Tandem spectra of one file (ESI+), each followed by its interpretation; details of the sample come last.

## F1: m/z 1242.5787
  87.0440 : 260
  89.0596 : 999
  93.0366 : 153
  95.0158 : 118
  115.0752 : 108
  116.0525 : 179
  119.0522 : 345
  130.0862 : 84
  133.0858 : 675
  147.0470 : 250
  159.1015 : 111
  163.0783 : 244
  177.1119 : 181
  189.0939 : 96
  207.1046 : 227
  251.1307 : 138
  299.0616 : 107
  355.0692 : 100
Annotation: By mass alone: 159.1015 C8H15O3+, 133.0858 C6H13O3+, 130.0862 C6H12NO2+, 115.0752 C6H11O2+, 89.0596 C4H9O2+, 87.0440 C4H7O2+. Often a marker: 133.0858 (polyethylene glycol unit), 89.0596 (polyethylene glycol unit); isomers are possible. RT 556 s.

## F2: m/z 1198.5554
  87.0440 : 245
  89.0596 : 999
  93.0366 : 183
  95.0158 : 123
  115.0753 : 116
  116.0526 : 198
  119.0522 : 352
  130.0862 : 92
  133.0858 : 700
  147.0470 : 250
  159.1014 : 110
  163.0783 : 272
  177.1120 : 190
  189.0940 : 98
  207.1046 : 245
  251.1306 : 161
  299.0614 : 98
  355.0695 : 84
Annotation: By mass alone: 159.1014 C8H15O3+, 133.0858 C6H13O3+, 130.0862 C6H12NO2+, 115.0753 C6H11O2+, 89.0596 C4H9O2+, 87.0440 C4H7O2+. Often a marker: 133.0858 (polyethylene glycol unit), 89.0596 (polyethylene glycol unit); isomers are possible. RT 557 s.

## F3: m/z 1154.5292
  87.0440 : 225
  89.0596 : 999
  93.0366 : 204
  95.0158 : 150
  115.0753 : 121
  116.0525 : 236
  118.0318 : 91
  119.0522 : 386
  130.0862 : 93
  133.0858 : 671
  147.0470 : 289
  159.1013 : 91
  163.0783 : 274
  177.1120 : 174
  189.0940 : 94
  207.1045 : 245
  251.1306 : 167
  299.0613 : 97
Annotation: By mass alone: 159.1013 C8H15O3+, 133.0858 C6H13O3+, 130.0862 C6H12NO2+, 115.0753 C6H11O2+, 89.0596 C4H9O2+, 87.0440 C4H7O2+. Often a marker: 133.0858 (polyethylene glycol unit), 89.0596 (polyethylene glycol unit); isomers are possible. RT 559 s.

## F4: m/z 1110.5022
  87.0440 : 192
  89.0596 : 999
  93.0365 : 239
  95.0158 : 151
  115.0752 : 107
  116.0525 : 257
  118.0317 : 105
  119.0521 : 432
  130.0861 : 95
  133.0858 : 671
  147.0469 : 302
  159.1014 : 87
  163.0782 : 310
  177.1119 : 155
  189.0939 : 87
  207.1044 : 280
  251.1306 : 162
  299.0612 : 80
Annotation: By mass alone: 159.1014 C8H15O3+, 133.0858 C6H13O3+, 130.0861 C6H12NO2+, 115.0752 C6H11O2+, 89.0596 C4H9O2+, 87.0440 C4H7O2+. Often a marker: 133.0858 (polyethylene glycol unit), 89.0596 (polyethylene glycol unit); isomers are possible. RT 559 s.

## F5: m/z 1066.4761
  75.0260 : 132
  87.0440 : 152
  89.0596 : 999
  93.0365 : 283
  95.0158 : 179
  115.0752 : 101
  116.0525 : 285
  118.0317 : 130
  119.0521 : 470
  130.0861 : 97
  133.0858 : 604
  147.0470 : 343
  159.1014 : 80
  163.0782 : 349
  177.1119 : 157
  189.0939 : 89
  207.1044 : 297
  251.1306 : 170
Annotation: By mass alone: 159.1014 C8H15O3+, 133.0858 C6H13O3+, 130.0861 C6H12NO2+, 115.0752 C6H11O2+, 89.0596 C4H9O2+, 87.0440 C4H7O2+. Often a marker: 133.0858 (polyethylene glycol unit), 89.0596 (polyethylene glycol unit); isomers are possible. RT 561 s.

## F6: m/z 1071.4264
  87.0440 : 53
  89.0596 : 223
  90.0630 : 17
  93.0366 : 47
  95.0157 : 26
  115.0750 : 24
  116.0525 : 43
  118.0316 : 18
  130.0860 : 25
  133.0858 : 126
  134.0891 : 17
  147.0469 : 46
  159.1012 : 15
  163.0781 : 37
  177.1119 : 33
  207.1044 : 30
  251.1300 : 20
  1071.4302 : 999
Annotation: By mass alone: 159.1012 C8H15O3+, 133.0858 C6H13O3+, 130.0860 C6H12NO2+, 115.0750 C6H11O2+, 89.0596 C4H9O2+, 87.0440 C4H7O2+. Often a marker: 133.0858 (polyethylene glycol unit), 89.0596 (polyethylene glycol unit); isomers are possible. RT 562 s.

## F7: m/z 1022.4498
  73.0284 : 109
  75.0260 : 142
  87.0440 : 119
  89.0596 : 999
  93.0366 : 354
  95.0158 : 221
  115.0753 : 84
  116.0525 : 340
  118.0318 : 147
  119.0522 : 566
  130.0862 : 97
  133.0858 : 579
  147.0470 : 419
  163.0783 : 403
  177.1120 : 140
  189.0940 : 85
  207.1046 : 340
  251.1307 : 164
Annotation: By mass alone: 133.0858 C6H13O3+, 130.0862 C6H12NO2+, 115.0753 C6H11O2+, 89.0596 C4H9O2+, 87.0440 C4H7O2+, 73.0284 C3H5O2+. Often a marker: 133.0858 (polyethylene glycol unit), 89.0596 (polyethylene glycol unit); isomers are possible. RT 562 s.

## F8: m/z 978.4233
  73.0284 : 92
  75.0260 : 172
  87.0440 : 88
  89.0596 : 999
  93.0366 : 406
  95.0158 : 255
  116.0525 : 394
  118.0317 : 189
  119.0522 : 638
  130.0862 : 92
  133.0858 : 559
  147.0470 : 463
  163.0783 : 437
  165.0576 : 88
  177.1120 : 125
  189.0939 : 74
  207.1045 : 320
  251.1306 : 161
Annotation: By mass alone: 133.0858 C6H13O3+, 130.0862 C6H12NO2+, 89.0596 C4H9O2+, 87.0440 C4H7O2+, 73.0284 C3H5O2+. Often a marker: 133.0858 (polyethylene glycol unit), 89.0596 (polyethylene glycol unit); isomers are possible. RT 564 s.

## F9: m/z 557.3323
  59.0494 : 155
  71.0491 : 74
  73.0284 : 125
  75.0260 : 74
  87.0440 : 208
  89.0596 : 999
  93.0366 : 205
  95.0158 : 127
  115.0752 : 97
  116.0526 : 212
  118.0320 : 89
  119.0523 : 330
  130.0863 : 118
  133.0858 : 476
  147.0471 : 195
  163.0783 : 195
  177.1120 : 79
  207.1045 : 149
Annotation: By mass alone: 133.0858 C6H13O3+, 130.0863 C6H12NO2+, 115.0752 C6H11O2+, 89.0596 C4H9O2+, 87.0440 C4H7O2+, 73.0284 C3H5O2+, 71.0491 C4H7O+, 59.0494 C3H7O+. Often a marker: 133.0858 (polyethylene glycol unit), 89.0596 (polyethylene glycol unit); isomers are possible. RT 572 s.

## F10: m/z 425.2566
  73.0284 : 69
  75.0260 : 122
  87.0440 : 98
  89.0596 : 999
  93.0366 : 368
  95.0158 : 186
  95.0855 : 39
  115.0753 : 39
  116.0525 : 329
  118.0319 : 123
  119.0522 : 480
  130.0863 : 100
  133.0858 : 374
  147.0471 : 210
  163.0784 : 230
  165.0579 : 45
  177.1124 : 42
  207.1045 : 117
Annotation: By mass alone: 133.0858 C6H13O3+, 130.0863 C6H12NO2+, 89.0596 C4H9O2+, 87.0440 C4H7O2+, 73.0284 C3H5O2+. Often a marker: 133.0858 (polyethylene glycol unit), 89.0596 (polyethylene glycol unit); isomers are possible. RT 573 s.

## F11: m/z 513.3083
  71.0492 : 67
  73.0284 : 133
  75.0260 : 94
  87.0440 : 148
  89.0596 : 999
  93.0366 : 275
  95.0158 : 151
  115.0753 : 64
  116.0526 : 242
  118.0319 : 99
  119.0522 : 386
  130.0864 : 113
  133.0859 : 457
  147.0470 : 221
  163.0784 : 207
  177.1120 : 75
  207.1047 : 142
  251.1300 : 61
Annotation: By mass alone: 133.0859 C6H13O3+, 130.0864 C6H12NO2+, 115.0753 C6H11O2+, 89.0596 C4H9O2+, 87.0440 C4H7O2+, 73.0284 C3H5O2+, 71.0492 C4H7O+. Often a marker: 133.0859 (polyethylene glycol unit), 89.0596 (polyethylene glycol unit); isomers are possible. RT 574 s.

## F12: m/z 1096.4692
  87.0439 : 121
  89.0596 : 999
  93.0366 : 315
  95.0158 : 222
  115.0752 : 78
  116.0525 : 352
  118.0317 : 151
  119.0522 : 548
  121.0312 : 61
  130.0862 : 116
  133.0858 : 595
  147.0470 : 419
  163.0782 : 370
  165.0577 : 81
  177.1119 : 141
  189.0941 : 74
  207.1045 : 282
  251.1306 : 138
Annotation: By mass alone: 133.0858 C6H13O3+, 130.0862 C6H12NO2+, 115.0752 C6H11O2+, 89.0596 C4H9O2+, 87.0439 C4H7O2+. Often a marker: 133.0858 (polyethylene glycol unit), 89.0596 (polyethylene glycol unit); isomers are possible. RT 591 s.

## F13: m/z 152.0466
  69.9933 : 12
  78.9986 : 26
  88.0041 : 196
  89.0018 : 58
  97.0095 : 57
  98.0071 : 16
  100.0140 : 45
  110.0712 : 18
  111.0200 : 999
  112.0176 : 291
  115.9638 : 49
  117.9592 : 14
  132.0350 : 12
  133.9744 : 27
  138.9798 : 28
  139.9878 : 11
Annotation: Ranked ion formulas (unconfirmed): C9H7NNa+ (score 0.08, explains 38%). RT 596 s.

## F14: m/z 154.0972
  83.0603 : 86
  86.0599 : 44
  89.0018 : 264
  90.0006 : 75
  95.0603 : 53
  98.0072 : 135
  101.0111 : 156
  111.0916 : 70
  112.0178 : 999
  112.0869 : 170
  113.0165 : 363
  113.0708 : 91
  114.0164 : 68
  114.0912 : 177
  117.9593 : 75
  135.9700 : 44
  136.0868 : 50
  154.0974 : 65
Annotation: The ion is C7H12N3O+. A better scan would help confirm this. Much of the strong signal is not assigned to this ion. RT 602 s.

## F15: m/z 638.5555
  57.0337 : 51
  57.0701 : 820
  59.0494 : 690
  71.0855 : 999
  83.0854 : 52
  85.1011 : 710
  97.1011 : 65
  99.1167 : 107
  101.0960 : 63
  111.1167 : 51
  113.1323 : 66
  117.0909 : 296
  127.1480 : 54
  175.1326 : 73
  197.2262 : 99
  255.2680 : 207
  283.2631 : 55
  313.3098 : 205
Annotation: Ion C35H76NO8+, likely [M+NH4]+ of C35H72O8; structure open. Confidence 0.89. RT 605 s.
Chance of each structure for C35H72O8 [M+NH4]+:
  CCCCCCCCCCCCCCOCC(C)OCC(C)OCC(C)OCC(C)OCC(C)OCC(C)OCC(C)O (in silico) 0.16
  something else 0.84

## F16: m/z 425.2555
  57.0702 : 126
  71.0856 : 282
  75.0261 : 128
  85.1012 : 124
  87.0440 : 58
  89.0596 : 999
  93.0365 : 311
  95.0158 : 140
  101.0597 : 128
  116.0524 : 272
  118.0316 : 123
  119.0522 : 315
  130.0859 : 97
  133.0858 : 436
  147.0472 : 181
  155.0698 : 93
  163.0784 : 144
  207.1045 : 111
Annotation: By mass alone: 155.0698 C8H11O3+, 133.0858 C6H13O3+, 130.0859 C6H12NO2+, 101.0597 C5H9O2+, 89.0596 C4H9O2+, 85.1012 C6H13+, 71.0856 C5H11+, 57.0702 C4H9+. Often a marker: 133.0858 (polyethylene glycol unit), 89.0596 (polyethylene glycol unit); isomers are possible. RT 607 s.

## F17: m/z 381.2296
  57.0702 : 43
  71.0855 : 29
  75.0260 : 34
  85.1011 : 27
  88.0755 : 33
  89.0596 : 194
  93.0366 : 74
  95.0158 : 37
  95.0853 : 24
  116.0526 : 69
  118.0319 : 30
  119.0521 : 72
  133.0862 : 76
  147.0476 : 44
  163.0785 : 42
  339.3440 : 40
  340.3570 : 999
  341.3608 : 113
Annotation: By mass alone: 133.0862 C6H13O3+, 89.0596 C4H9O2+. Often a marker: 89.0596 (polyethylene glycol unit); isomers are possible. RT 609 s.

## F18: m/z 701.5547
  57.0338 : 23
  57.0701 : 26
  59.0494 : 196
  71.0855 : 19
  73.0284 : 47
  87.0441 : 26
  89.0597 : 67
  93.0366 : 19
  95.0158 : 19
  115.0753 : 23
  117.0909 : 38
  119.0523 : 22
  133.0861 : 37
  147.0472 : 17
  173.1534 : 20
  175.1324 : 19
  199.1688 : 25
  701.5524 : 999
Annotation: Ranked ion formulas (unconfirmed): C40H77O9+ (score 0.65, explains 81%). If right, neutral C40H76O9, [M+H]+. Assuming C40H77O9+: fragments: 73.0284 C3H5O2+, 59.0494 C3H7O+. RT 618 s.

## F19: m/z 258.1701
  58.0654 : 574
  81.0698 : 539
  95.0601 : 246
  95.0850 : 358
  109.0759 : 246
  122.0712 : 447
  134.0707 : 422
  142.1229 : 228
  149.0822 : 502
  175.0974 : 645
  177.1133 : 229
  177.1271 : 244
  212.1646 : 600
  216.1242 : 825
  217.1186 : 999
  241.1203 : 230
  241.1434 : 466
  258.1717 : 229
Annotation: Tentative composition C13H24NO4+. RT 620 s.

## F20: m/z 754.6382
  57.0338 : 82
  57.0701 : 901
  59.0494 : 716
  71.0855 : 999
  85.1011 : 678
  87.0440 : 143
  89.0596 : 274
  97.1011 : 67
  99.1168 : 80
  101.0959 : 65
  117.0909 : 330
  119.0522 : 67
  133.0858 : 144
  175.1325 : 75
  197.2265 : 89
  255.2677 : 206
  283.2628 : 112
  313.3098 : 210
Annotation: Fragment formulas: 85.1011 C6H13+, 71.0855 C5H11+, 59.0494 C3H7O+, 57.0701 C4H9+. Ion C41H88NO10+, likely [M+NH4]+ of C41H84O10; structure open. Confidence 0.83. RT 631 s.
Chance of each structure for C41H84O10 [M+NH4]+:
  CCCCCCCCCCCCCCOCC(C)OCC(C)OCC(C)OCC(C)OCC(C)OCC(C)OCC(C)OCC(C)OCC(C)O (in silico) 0.15
  something else 0.85

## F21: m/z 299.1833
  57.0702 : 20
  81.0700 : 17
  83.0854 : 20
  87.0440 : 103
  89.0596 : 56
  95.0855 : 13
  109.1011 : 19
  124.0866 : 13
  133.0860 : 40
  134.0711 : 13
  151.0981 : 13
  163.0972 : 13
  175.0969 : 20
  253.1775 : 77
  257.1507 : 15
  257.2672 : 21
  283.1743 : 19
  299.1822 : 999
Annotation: Ion C14H28NaO5+, likely [M+Na]+ of C14H28O5; structure open. This ion alone may not settle the call. Confidence 0.81. RT 642 s.

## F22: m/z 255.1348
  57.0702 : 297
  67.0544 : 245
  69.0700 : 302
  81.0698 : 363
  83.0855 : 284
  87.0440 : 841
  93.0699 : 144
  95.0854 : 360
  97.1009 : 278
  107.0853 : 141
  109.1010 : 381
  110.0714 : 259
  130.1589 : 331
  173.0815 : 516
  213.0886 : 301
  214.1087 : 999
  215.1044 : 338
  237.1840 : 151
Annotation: Precursor loses C3H6 to 213.0886. By mass alone: 109.1010 C8H13+, 97.1009 C7H13+, 95.0854 C7H11+, 87.0440 C4H7O2+, 83.0855 C6H11+, 81.0698 C6H9+, 69.0700 C5H9+, 57.0702 C4H9+. RT 645 s.

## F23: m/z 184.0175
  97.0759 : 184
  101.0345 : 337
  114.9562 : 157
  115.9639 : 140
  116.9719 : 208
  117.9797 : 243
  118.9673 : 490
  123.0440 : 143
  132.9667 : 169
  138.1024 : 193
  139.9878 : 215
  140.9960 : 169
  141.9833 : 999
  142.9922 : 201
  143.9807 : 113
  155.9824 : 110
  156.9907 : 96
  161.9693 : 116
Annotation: By mass alone: 123.0440 C7H7O2+. RT 651 s.

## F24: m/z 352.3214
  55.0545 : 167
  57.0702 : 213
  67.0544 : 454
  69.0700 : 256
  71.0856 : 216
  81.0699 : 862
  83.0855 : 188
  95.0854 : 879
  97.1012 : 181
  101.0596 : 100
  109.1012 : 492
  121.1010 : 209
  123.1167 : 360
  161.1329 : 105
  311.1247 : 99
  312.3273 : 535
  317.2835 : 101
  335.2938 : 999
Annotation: A weak lead: FA 22:3, C22H38O2, [M+NH4]+. Confidence 0.51. RT 657 s.

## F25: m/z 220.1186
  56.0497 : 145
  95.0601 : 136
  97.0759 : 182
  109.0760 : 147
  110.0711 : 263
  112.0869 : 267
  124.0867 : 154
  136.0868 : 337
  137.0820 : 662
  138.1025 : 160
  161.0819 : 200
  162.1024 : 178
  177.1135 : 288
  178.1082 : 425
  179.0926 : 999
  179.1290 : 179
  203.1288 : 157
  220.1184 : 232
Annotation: Main product ions: 179.0926 C8H11N4O+, 137.0820 C6H9N4+. Tentative composition C10H14N5O+. Confidence 0.69. RT 683 s.

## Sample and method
Source given for the study: built environment
MS platform: Q Exactive
Material: plastic surface swab
Setting: research building
Surface location: water_fountain
Extract: 50% ethanol
Method: C18 positive ESI Q Exactive Plus
Study: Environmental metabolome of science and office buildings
Keywords: built environment
Repository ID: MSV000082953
